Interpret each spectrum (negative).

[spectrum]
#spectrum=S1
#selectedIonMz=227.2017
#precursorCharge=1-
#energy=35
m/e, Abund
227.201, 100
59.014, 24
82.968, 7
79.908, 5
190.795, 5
Likely formula C14H28O2 ([M-H]-, ion C14H27O2-). (p = 0.73). tR 316 s.
Possible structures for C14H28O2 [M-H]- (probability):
- 0.25 Dodecyl acetate, CCCCCCCCCCCCOC(C)=O
- 0.03 dodecan-6-yl acetate, CCCCCCC(CCCCC)OC(C)=O
- 0.03 10-methylundecyl acetate, CC(=O)OCCCCCCCCCC(C)C
- 0.69 other
Fragment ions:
- 59.014 C2H3O2-
- 227.201 C14H27O2- (precursor)

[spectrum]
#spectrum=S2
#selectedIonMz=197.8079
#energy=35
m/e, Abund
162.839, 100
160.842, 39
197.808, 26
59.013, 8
Reads as inorganic or metal-containing ion. (p = 0.80). tR 316 s.

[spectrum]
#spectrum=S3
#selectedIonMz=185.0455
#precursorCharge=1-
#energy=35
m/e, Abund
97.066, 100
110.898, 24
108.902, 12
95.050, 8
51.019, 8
Likely formula C8H10O5 ([M-H]-, ion C8H9O5-). (p = 0.75). tR 313 s.
Fragment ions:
- 95.050 C6H7O- (loss of C2H2O4)
- 97.066 C6H9O- (loss of C2O4)

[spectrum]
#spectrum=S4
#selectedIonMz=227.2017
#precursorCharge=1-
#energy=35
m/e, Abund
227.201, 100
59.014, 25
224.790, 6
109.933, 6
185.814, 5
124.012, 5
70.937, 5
Ion formula C14H27O2-; adduct and structure open. tR 311 s.

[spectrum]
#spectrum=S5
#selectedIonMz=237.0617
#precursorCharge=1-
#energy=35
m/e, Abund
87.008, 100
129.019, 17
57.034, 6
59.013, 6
Tentatively O=C(O)C(=O)CC(O)C(O)C(O)C(O)CO (C8H14O8, [M-H]-). (p = 0.51). tR 312 s.
Possible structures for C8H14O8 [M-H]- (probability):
- 0.51 O=C(O)C(=O)CC(O)C(O)C(O)C(O)CO
- 0.26 3-Deoxy-manno-oct-2-ulosonic acid, O=C(O)C1(O)CC(O)C(O)C(C(O)CO)O1
- 0.23 other
Fragment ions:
- 57.034 C3H5O-
- 59.013 C2H3O2-
- 87.008 C3H3O3-
- 129.019 C5H5O4-

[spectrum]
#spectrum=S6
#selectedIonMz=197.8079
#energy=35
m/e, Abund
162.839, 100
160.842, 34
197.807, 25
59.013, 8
Reads as inorganic or metal-containing ion. (p = 0.80). tR 311 s.

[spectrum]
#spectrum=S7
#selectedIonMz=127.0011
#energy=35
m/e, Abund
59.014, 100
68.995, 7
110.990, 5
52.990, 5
Tentative composition C3H2F3O2-. Some main peaks are unassigned, so the spectrum may be mixed. tR 316 s.

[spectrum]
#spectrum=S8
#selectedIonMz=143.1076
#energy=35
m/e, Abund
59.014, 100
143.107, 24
Likely formula C8H16O2 ([M-H]-, ion C8H15O2-). (p = 0.80). tR 314 s.
Possible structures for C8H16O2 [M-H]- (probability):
- 0.25 Hexyl acetate, CCCCCCOC(C)=O
- 0.75 other
Fragment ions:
- 59.014 C2H3O2- (loss of C6H12)
- 143.107 C8H15O2- (precursor)

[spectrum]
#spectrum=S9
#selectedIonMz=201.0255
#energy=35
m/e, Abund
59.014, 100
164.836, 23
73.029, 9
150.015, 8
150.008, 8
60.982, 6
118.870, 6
Not annotated. tR 315 s.

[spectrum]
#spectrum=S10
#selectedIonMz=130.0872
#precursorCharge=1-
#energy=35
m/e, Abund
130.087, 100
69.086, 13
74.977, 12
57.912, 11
Tentative composition C6H12NO2-. A better scan would help confirm this. tR 314 s.

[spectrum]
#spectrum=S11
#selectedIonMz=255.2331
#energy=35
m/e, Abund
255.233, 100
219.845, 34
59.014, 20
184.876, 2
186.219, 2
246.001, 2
Likely formula C16H32O2 ([M-H]-, ion C16H31O2-). tR 312 s.

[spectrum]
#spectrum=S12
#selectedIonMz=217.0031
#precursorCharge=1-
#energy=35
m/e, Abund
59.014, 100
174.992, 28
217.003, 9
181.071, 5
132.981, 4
Neutral losses: C2H2O to 174.992. Formula candidates: C4H11O6P2- (57% of fragment height). tR 315 s.

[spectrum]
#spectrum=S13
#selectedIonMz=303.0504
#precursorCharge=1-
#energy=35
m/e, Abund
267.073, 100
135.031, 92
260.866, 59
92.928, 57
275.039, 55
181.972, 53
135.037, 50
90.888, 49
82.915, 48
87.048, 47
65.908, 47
Ion formula C10H12ClN4O5-; adduct and structure open. A better scan would help confirm this. Some main peaks are unassigned, so the spectrum may be mixed. tR 311 s.

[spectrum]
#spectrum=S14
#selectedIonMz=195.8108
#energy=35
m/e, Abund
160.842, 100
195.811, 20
Reads as inorganic or metal-containing ion. A better scan would help confirm this. (p = 0.78). tR 316 s.

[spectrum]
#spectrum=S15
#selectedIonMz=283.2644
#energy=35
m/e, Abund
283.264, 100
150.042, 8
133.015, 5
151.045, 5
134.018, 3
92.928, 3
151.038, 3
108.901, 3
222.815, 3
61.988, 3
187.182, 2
Tentative composition C18H35O2-. tR 314 s.

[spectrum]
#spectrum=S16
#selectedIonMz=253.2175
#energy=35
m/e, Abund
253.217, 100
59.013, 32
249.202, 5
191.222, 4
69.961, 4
Likely formula C16H30O2 ([M-H]-, ion C16H29O2-). (p = 0.73). tR 313 s.
Possible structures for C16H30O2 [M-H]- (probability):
- 0.25 11Z-Tetradecenyl acetate, CCC=CCCCCCCCCCCOC(C)=O
- 0.05 12-methyltridec-11-enyl acetate, CC(=O)OCCCCCCCCCCC=C(C)C
- 0.70 other
Fragment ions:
- 59.013 C2H3O2-
- 253.217 C16H29O2- (precursor)

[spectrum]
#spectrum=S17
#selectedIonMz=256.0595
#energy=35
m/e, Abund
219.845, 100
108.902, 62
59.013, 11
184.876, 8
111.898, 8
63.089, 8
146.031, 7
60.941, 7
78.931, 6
Reads as inorganic or metal-containing ion. (p = 0.80) The spectrum may be mixed. tR 313 s.

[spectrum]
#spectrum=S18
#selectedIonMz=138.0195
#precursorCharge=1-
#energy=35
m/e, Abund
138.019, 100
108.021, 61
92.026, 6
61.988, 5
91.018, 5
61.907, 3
Likely formula C6H5NO3 ([M-H]-, ion C6H4NO3-). tR 312 s.

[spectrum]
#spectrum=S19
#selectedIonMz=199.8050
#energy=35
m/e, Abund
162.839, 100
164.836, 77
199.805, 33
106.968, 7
Reads as inorganic or metal-containing ion. A better scan would help confirm this. (p = 0.78). tR 311 s.

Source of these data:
Organism or sample type: Vibrio cholerae
Instrument: Thermo Fusion Orbitrap
Method: hilic neg
Material: bacterial cells
Strain: N16961 background
Sample: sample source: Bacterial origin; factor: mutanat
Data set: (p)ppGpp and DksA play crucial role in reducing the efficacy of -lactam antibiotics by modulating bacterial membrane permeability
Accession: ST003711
